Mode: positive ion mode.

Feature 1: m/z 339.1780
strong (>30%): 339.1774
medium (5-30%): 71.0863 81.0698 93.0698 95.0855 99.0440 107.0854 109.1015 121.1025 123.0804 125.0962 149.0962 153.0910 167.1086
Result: Best ion formula, uncertain: C16H28NaO6+. Another ion of the same compound would help confirm this. Estimated probability 0.75. Elutes at 241 s.
Annotated peaks: 339.1774: precursor | 153.0910: C9H13O2+ | 149.0962: C10H13O+ | 109.1015: C8H13+ | 107.0854: C8H11+ | 99.0440: C5H7O2+ | 95.0855: C7H11+ | 93.0698: C7H9+ | 81.0698: C6H9+ | 71.0863: C5H11+

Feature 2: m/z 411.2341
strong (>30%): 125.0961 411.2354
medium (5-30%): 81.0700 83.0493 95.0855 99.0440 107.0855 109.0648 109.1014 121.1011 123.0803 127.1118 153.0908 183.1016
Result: Best ion formula, uncertain: C22H35O7+. A better scan would help confirm this. Estimated probability 0.90. Elutes at 241 s.
Annotated peaks: 411.2354: precursor | 183.1016: C10H15O3+ | 153.0908: C9H13O2+ | 127.1118: C8H15O+ | 121.1011: C9H13+ | 109.1014: C8H13+ | 109.0648: C7H9O+ | 107.0855: C8H11+ | 99.0440: C5H7O2+ | 95.0855: C7H11+ | 83.0493: C5H7O+ | 81.0700: C6H9+

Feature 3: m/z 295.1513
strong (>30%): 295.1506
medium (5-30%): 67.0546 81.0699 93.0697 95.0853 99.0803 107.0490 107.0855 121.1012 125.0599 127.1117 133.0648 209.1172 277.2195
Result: Best ion formula, uncertain: C14H24NaO5+. A better scan would help confirm this. Estimated probability 0.75. Elutes at 241 s.
Annotated peaks: 295.1506: precursor | 209.1172: C12H17O3+ (loss of C2H7NaO2) | 133.0648: C9H9O+ | 127.1117: C8H15O+ | 125.0599: C7H9O2+ | 121.1012: C9H13+ | 107.0855: C8H11+ | 107.0490: C7H7O+ | 99.0803: C6H11O+ | 95.0853: C7H11+ | 93.0697: C7H9+ | 81.0699: C6H9+ | 67.0546: C5H7+

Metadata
Species: Homo sapiens
MS platform: Q Exactive
Preparation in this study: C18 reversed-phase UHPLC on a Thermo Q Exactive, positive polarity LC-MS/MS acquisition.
Material: feces
Method: C18 RP-UHPLC, positive mode, Q Exactive
Title: ONR HumanStudy
